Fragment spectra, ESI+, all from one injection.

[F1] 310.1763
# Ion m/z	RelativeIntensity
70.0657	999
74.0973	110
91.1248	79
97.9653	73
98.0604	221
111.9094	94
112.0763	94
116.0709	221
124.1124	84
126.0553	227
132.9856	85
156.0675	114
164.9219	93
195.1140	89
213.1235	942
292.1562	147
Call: [M+H]+ of C15H23N3O4; probably Pro-Pro-Pro, O=C(O)C1CCCN1C(=O)C1CCCN1C(=O)C1CCCN1 or a near isomer. Class: Polypeptides. tR 50 s.
Possible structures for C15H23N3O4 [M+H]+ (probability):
Pro-Pro-Pro, O=C(O)C1CCCN1C(=O)C1CCCN1C(=O)C1CCCN1, p=0.77
none of these, p=0.23
Annotated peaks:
213.1235 = C10H17N2O3+ (loss of C5H7NO)
195.1140 = C10H15N2O2+
126.0553 = C6H8NO2+
124.1124 = C8H14N+
116.0709 = C5H10NO2+
112.0763 = C6H10NO+
98.0604 = C5H8NO+
74.0973 = C4H12N+
70.0657 = C4H8N+

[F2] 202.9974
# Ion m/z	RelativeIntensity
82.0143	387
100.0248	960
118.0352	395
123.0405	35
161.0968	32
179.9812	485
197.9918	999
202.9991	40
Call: Reads as magnesium adduct ion (MgC4H7N2O4S+). tR 52 s.

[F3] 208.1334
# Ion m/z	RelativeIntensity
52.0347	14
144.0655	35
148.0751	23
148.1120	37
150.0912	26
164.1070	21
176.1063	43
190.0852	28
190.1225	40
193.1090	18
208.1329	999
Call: Ion formula probably C12H18NO2+. tR 52 s.

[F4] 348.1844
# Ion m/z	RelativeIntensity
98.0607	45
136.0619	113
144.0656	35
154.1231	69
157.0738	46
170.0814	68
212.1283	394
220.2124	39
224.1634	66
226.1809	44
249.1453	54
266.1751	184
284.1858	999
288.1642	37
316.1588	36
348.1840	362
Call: Ranked ion formulas (unconfirmed): C16H30NO5S+ 0.19. Small ions: 170.0814 C8H12NO3+, 154.1231 C9H16NO+, 136.0619 C5H6N5+. tR 53 s.

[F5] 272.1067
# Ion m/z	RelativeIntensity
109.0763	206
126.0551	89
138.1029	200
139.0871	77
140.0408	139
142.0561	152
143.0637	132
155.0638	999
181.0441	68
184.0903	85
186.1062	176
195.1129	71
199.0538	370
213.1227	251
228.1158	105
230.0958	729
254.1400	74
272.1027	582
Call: Ranked ion formulas (unconfirmed): C11H18N3O3S+ 0.16. Neutral losses: C2H2O to 230.0958, C3H2O3 to 186.1062, C5H7NO3 to 143.0637. Small ions: 139.0871 C7H11N2O+, 138.1029 C7H12N3+, 126.0551 C6H8NO2+, 109.0763 C6H9N2+. tR 53 s.

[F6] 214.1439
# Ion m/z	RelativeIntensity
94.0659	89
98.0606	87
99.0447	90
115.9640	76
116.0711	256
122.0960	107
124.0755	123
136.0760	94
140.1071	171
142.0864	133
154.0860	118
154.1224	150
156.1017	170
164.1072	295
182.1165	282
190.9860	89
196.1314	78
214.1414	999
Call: Neutral losses: C2H4O2 to 154.1224. Small ions: 142.0864 C7H12NO2+, 140.1071 C8H14NO+, 116.0711 C5H10NO2+, 99.0447 C5H7O2+, 98.0606 C5H8NO+, 94.0659 C6H8N+. tR 56 s.

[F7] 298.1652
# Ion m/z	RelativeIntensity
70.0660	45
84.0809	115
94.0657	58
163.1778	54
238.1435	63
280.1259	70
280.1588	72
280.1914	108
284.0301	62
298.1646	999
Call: Ion formula probably C15H24NO5+. tR 58 s.

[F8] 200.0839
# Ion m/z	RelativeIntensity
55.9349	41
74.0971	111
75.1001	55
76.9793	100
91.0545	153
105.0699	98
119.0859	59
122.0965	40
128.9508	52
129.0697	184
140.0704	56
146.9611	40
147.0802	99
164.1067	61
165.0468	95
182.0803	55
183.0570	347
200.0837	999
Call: Ion formula probably C10H15ClNO+. tR 59 s.
Annotated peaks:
200.0837 = C10H15ClNO+ (precursor)
183.0570 = C10H12ClO+ (loss of NH3)
165.0468 = C10H10Cl+ (loss of H2O + NH3)
164.1067 = C10H14NO+ (loss of HCl)
119.0859 = C9H11+ (loss of CH4ClNO)
105.0699 = C8H9+ (loss of C2H6ClNO)
91.0545 = C7H7+
76.9793 = C2H2ClO+

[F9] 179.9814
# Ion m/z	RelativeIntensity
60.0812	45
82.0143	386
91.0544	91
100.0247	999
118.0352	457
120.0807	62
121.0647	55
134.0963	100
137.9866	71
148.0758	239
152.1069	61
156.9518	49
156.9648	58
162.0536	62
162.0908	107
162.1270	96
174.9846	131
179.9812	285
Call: Neutral losses: SO3 to 100.0247. tR 64 s.

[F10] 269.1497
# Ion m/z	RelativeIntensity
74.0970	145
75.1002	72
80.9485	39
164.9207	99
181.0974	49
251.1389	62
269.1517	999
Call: Ion formula probably C13H21N2O4+. tR 64 s.
Possible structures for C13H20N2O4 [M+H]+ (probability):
Cladosin F, CC(C)=C1NC(=O)C(C(=N)CC(O)CC(C)O)=C1O, p=0.13
none of these, p=0.87
Annotated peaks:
269.1517 = C13H21N2O4+ (precursor)
251.1389 = C13H19N2O3+ (loss of H2O)
181.0974 = C9H13N2O2+ (loss of C4H8O2)
74.0970 = C4H12N+

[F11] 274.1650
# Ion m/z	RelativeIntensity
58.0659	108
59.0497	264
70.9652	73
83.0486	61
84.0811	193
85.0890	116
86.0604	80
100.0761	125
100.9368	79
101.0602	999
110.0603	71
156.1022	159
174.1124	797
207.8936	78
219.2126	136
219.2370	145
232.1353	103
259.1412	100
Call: Ranked ion formulas (unconfirmed): C13H24NO5+ 0.41. Small ions: 156.1022 C8H14NO2+, 110.0603 C6H8NO+, 101.0602 C5H9O2+, 100.0761 C5H10NO+, 86.0604 C4H8NO+, 84.0811 C5H10N+, 59.0497 C3H7O+. Commonly read as 84.0811 (lysine or pipecolate immonium), though other structures fit. tR 73 s.

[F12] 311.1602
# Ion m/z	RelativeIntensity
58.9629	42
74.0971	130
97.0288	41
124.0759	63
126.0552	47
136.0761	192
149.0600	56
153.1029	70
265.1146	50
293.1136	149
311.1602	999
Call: C15H23N2O5+; most likely C15H22N2O5 as [M+H]+. No structure assigned. A better scan would help confirm this. tR 73 s.
Possible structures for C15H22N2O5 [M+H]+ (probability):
NCCCCC(NC(Cc1ccc(O)cc1)C(=O)O)C(=O)O, p=0.15
NC(CCCCNC(Cc1ccc(O)cc1)C(=O)O)C(=O)O, p=0.06
none of these, p=0.79
Annotated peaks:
311.1602 = C15H23N2O5+ (precursor)
153.1029 = C8H13N2O+
149.0600 = C9H9O2+
136.0761 = C8H10NO+
126.0552 = C6H8NO2+
124.0759 = C7H10NO+
97.0288 = C5H5O2+
74.0971 = C4H12N+

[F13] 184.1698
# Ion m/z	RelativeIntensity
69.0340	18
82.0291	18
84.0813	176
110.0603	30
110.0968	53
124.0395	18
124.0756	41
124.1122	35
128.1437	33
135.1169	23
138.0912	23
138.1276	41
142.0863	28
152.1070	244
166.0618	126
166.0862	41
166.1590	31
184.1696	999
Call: Ion formula probably C11H22NO+. This spectrum alone may not be enough to confirm it. tR 74 s.

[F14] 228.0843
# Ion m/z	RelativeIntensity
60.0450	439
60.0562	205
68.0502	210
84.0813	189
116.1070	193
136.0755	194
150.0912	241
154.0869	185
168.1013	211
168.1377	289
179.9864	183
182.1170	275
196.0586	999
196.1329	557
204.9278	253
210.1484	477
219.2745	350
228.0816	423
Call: Ion formula probably C8H15NNaO5+. This spectrum alone may not be enough to confirm it. tR 74 s.

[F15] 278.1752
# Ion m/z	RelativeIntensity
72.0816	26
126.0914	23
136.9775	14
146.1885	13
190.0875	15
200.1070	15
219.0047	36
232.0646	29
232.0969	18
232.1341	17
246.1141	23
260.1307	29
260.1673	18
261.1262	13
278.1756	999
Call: Ion formula probably C16H24NO3+. tR 77 s.

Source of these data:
Source given for the study: environmental samples
Mass spectrometer: Q Exactive HF
Preparation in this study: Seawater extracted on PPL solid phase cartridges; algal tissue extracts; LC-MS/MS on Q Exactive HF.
This injection: setting: kelp forest site 2; material: seawater dissolved organic matter; extract: PPL solid phase extraction; water position: Mid_water
Title: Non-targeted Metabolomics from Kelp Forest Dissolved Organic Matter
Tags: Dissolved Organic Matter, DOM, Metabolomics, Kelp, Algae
